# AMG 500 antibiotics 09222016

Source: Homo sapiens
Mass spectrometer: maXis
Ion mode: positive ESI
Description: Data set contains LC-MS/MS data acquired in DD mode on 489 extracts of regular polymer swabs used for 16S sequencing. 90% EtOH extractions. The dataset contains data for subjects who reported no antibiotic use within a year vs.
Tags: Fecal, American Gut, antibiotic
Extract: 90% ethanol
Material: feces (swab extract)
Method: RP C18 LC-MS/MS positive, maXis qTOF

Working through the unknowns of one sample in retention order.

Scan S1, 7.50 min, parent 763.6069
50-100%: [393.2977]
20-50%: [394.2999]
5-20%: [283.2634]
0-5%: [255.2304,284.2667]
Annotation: Best ion formula, uncertain: C44H84NaO8+. Estimated probability 0.78.
Annotated peaks: 283.2634: C18H35O2+; 393.2977: C22H42NaO4+

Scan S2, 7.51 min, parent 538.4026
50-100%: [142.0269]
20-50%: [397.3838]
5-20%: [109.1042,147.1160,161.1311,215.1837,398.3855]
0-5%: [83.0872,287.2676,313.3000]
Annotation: Losses from the precursor: C2H8NO4P to 397.3838. Tentative formulas, best first: C31H57NO4P+ (42% of fragment height). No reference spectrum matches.

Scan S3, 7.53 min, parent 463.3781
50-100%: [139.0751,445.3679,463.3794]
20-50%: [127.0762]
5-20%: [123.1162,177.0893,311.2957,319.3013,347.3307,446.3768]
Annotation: Ion C29H51O4+, likely [M+H]+ of C29H50O4; structure open. Estimated probability 0.84.
Chance of each structure for C29H50O4 [M+H]+: Alpha-Tocospiro A, CC(=O)C1(O)C(C)=C(C)C(=O)C12CCC(C)(CCCC(C)CCCC(C)CCCC(C)C)O2, p=15%; CC(=O)C12OC(C)(CCCC(C)CCCC(C)CCCC(C)C)CCC1(O)C(=O)C(C)=C2C, p=9%; CC1=C(CCC(C)(O)CCCC(C)CCCC(C)CCCC(C)C)C(=O)C2(C)OC2(C)C1=O, p=5%; CC1=C(C)C(=O)C2(C)OC(C)(CCCC(C)CCCC(C)CCCC(C)C)CCC2(O)C1=O, p=4%; CC1=C(C)C(=O)C2(CCC(C)(O)CCCC(C)CCCC(C)CCCC(C)C)OC2(C)C1=O, p=4%; none of these, p=63%
Annotated peaks: 123.1162: C9H15+; 127.0762: C7H11O2+; 139.0751: C8H11O2+; 311.2957: C20H39O2+ loss of C9H12O2; 347.3307: C24H43O+ loss of C5H8O3; 445.3679: C29H49O3+ loss of H2O; 446.3768: C29H50O3+•; 463.3794: C29H51O4+ (precursor)

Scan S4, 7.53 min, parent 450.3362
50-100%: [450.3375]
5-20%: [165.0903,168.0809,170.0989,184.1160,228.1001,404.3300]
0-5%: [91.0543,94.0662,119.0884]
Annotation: Losses from the precursor: CH2O2 to 404.3300. Low-mass fragments fit 91.0543 C7H7+. Commonly read as 91.0543 (benzyl or tropylium), though other structures fit. Formula: undetermined. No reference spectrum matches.

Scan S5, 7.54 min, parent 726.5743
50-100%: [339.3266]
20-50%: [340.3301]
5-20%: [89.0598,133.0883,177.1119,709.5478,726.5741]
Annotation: Ion C38H80NO11+, likely [M+NH4]+ of C38H76O11; structure open. Estimated probability 0.75.
Chance of each structure for C38H76O11 [M+NH4]+: CCCCCCCCC=CCCCCCCCCOCCOCCOCCOCCOCCOCCOCCOCCOCCOCCO, p=23%; CCCCCCCCCCCCCCCCCCCC(=O)OCCOCCOCCOCCOCCOCCOCCOCCOCCO (in silico), p=11%; none of these, p=66%
Annotated peaks: 339.3266: C22H43O2+; 709.5478: C38H77O11+ loss of NH3; 726.5741: C38H80NO11+ (precursor)

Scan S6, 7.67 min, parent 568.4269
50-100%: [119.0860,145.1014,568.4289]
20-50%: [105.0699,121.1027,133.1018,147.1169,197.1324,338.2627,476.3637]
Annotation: Low-mass fragments fit 147.1169 C11H15+, 145.1014 C11H13+, 133.1018 C10H13+, 119.0860 C9H11+, 105.0699 C8H9+. Formula: undetermined. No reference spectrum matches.

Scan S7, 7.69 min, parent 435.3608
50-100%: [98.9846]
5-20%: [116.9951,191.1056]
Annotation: [M+H]+ of C24H51O4P; a weak lead is Tris(2-ethylhexyl)phosphate, CCCCC(CC)COP(=O)(OCC(CC)CCCC)OCC(CC)CCCC or something close to it. A better scan would help confirm this. Estimated probability 0.59.
Chance of each structure for C24H51O4P [M+H]+: Tris(2-ethylhexyl)phosphate, CCCCC(CC)COP(=O)(OCC(CC)CCCC)OCC(CC)CCCC, p=35%; trioctyl phosphate, CCCCCCCCOP(=O)(OCCCCCCCC)OCCCCCCCC, p=3%; didodecyl hydrogen phosphate, CCCCCCCCCCCCOP(=O)(O)OCCCCCCCCCCCC, p=3%; none of these, p=59%
Annotated peaks: 98.9846: H4O4P+

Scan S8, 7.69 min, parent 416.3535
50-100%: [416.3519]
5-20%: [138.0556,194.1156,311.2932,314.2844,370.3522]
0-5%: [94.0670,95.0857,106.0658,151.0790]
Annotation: Best ion formula, uncertain: C27H46NO2+. A better scan would help confirm this.

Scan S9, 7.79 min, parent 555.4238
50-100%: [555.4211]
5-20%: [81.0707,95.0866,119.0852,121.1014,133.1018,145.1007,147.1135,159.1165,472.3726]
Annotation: Ion C30H60NaO7+, likely [M+Na]+ of C30H60O7; structure open. This ion alone may not settle the call. Estimated probability 0.76.
Annotated peaks: 81.0707: C6H9+; 95.0866: C7H11+; 119.0852: C9H11+; 121.1014: C9H13+; 133.1018: C10H13+; 145.1007: C11H13+; 159.1165: C12H15+; 555.4211: C30H60NaO7+ (precursor)

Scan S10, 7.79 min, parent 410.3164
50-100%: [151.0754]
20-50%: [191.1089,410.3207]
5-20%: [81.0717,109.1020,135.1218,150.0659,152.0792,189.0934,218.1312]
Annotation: Formula: undetermined. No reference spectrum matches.

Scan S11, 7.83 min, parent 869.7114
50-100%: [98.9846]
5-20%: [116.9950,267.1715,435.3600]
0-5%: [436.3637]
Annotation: Best ion formula, uncertain: C48H103O8P2+. This ion alone may not settle the call. Estimated probability 0.71.
Annotated peaks: 98.9846: H4O4P+; 267.1715: C12H28O4P+; 435.3600: C24H52O4P+

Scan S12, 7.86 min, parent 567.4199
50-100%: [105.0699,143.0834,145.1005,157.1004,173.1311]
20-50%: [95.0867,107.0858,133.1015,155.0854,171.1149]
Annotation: Composition C40H55O2+; not identified further.

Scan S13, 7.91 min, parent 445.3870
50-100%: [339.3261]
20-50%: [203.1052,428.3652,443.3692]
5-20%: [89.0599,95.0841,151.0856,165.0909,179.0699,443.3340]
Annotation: Low-mass fragments fit 89.0599 C4H9O2+. Formula: undetermined. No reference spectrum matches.

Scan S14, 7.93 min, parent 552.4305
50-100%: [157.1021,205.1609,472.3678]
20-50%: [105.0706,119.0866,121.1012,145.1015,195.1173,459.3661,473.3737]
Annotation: Low-mass fragments fit 145.1015 C11H13+, 121.1012 C9H13+, 105.0706 C8H9+. Formula: undetermined. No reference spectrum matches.

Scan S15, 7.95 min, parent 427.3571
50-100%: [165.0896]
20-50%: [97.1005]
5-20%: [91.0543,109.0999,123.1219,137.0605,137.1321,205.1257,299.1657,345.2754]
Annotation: Best ion formula, uncertain: C29H47O2+.

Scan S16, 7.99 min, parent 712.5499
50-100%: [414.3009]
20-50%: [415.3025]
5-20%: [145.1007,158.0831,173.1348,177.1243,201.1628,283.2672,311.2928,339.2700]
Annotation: Best ion formula, uncertain: C44H74NO6+. A better scan would help confirm this. Estimated probability 0.87.
Chance of each structure for C44H73NO6 [M+H]+: CCCCCC=CCC=CCCCCCCCC(=O)OC1CCC2(C)C(CCC3C2CC(O)C2(C)C(C(C)CCC(=O)NCC(=O)O)CCC32)C1, p=29%; none of these, p=71%
Annotated peaks: 145.1007: C11H13+; 414.3009: C26H40NO3+

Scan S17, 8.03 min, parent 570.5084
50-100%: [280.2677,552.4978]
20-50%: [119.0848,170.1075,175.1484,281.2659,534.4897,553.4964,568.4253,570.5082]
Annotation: Best ion formula, uncertain: C34H68NO5+.

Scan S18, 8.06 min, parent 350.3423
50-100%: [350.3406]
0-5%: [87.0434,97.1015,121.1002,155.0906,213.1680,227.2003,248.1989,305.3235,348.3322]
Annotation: Low-mass fragments fit 97.1015 C7H13+. Formula: undetermined. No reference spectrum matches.

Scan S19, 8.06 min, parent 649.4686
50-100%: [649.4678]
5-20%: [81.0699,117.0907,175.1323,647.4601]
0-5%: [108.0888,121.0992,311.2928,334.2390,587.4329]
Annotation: Low-mass fragments fit 117.0907 C6H13O2+, 81.0699 C6H9+. Formula: undetermined. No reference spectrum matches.

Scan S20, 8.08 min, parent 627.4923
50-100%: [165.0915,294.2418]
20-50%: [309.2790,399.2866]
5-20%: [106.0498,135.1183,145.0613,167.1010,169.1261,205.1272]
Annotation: Low-mass fragments fit 165.0915 C10H13O2+, 145.0613 C5H9N2O3+, 106.0498 C3H8NO3+. Formula: undetermined. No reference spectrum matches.

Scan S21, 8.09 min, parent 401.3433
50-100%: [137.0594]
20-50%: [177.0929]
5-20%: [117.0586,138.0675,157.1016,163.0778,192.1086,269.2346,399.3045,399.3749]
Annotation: Best ion formula, uncertain: C27H45O2+. A better scan would help confirm this. Estimated probability 0.76.
Chance of each structure for C27H44O2 [M+H]+: CC(=CCCC(C)CCCC1(C)CCc2cc(O)cc(C)c2O1)CCCC(C)C, p=16%; CC(=CCCC1(C)CCc2cc(O)cc(C)c2O1)CCCC(C)CCCC(C)C, p=10%; 2,8-dimethyl-2-(4,8,12-trimethyltridecyl)chromen-6-ol, Cc1cc(O)cc2c1OC(C)(CCCC(C)CCCC(C)CCCC(C)C)C=C2, p=8%; CC(C)=CCCC(C)CCCC(C)CCCC1(C)CCc2cc(O)cc(C)c2O1, p=4%; none of these, p=62%
Annotated peaks: 137.0594: C8H9O2+; 138.0675: C8H10O2+•; 157.1016: C12H13+

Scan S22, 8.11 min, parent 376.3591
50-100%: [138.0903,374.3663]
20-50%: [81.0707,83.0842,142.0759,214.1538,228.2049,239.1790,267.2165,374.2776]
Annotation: Formula: undetermined. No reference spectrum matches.

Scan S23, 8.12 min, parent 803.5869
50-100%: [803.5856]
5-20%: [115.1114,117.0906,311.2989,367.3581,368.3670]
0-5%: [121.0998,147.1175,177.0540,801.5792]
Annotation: Best ion formula, uncertain: C42H84NaO12+. This ion alone may not settle the call.

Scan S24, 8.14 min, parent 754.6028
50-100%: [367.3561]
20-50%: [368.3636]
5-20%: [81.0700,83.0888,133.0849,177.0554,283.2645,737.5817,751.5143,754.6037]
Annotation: Composition C40H84NO11+; not identified further. A better scan would help confirm this.

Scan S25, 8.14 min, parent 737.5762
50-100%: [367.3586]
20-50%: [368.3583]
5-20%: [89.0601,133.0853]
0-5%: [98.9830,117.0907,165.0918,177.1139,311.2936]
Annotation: Best ion formula, uncertain: C40H81O11+. This ion alone may not settle the call. Estimated probability 0.64.
Annotated peaks: 117.0907: C6H13O2+; 165.0918: C10H13O2+; 367.3586: C24H47O2+

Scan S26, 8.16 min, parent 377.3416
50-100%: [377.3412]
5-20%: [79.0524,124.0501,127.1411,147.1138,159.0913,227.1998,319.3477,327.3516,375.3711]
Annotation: Best ion formula, uncertain: C25H45O2+. A better scan would help confirm this.

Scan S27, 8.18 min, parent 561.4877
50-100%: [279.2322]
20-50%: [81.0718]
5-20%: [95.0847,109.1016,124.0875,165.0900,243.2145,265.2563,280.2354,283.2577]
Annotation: Best ion formula, uncertain: C36H65O4+. Estimated probability 0.69.
Annotated peaks: 95.0847: C7H11+; 109.1016: C8H13+; 279.2322: C18H31O2+

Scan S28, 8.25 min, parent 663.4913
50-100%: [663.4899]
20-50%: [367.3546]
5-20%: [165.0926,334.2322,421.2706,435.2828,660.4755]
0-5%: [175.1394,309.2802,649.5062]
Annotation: Composition C36H68N2NaO7+; not identified further. This ion alone may not settle the call.

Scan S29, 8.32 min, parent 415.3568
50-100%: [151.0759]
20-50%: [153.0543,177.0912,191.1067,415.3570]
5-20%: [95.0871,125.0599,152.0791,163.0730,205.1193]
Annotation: Best ion formula, uncertain: C28H47O2+. Estimated probability 0.60.
Chance of each structure for C28H46O2 [M+H]+: CC(C)=CCCC(C)CCCC(C)CCCC1(C)CCc2c(C)c(O)cc(C)c2O1, p=19%; CC(C)=CCCC(C)CCCC(C)CCCC1(C)CCc2cc(O)c(C)c(C)c2O1, p=18%; none of these, p=63%
Annotated peaks: 125.0599: C7H9O2+; 151.0759: C9H11O2+; 177.0912: C11H13O2+; 191.1067: C12H15O2+; 415.3570: C28H47O2+ (precursor)

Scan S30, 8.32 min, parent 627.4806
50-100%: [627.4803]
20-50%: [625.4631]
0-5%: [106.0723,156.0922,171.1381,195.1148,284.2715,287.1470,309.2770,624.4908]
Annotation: Composition C34H68NaO8+; not identified further. This ion alone may not settle the call.

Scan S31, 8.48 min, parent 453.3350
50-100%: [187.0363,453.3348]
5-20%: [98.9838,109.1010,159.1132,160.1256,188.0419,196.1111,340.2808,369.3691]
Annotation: Low-mass fragments fit 159.1132 C7H15N2O2+, 109.1010 C8H13+. Formula: undetermined. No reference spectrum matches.

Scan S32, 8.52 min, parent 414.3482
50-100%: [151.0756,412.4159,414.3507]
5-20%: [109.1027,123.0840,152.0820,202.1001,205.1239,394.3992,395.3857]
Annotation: Low-mass fragments fit 152.0820 C7H10N3O+, 151.0756 C9H11O2+. Formula: undetermined. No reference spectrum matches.

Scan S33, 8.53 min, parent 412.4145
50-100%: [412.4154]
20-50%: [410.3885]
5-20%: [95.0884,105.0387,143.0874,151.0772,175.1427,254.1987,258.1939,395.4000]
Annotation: Best ion formula, uncertain: C26H54NO2+. A better scan would help confirm this.

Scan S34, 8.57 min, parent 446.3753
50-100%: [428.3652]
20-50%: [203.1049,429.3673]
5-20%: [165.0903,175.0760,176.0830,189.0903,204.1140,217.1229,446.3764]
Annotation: Losses from the precursor: H2O to 428.3652. Tentative formulas, best first: C27H48N3O2+ (76% of fragment height). If right, neutral C27H47N3O2, [M+H]+. Assuming C27H48N3O2+: assigned ions: 428.3652 C27H46N3O+, 217.1229 C14H17O2+, 204.1140 C11H14N3O+, 176.0830 C9H10N3O+, 175.0760 C11H11O2+. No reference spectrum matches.
